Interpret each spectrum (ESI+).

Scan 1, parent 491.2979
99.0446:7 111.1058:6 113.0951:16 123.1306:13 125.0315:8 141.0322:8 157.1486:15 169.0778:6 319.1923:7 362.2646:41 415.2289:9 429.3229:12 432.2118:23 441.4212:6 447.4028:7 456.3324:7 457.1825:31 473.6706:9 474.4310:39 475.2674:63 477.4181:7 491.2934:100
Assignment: Small ions: 99.0446 C5H7O2+. Retention 1.9 min.

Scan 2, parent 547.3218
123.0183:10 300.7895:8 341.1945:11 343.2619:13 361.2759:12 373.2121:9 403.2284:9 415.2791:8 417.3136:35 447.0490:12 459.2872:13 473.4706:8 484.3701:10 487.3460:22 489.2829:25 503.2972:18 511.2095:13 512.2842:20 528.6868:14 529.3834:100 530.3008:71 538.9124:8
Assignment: Mass differences fit H2O + NH3 to 512.2842. Small ions: 123.0183 C5H3N2O2+. Retention 3.9 min.

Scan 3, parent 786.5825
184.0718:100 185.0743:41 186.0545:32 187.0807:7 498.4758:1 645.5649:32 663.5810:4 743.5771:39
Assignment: Mass differences fit HNCO to 743.5771, C2H8NO4P to 645.5649. Retention 18.8 min.

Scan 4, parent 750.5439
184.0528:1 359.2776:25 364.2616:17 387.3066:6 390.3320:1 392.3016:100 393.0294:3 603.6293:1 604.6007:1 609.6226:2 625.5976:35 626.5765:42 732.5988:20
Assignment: Best ion formula, uncertain: C43H77NO7P+. Retention 21.0 min.

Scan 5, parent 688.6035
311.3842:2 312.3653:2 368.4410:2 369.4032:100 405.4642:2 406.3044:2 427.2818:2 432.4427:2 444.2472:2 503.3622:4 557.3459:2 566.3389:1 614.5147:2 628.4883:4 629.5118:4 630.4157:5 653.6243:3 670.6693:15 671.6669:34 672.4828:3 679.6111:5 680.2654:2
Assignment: Best ion formula, uncertain: C47H78NO2+. A better scan would help confirm this. Much of the strong signal is not assigned to this ion. Retention 27.9 min.

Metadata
Sample origin: Homo sapiens
Instrument: LTQ Velos ETD
Clinical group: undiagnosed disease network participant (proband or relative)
Material: blood plasma
Method: LC-MS/MS lipidomics positive mode
Title: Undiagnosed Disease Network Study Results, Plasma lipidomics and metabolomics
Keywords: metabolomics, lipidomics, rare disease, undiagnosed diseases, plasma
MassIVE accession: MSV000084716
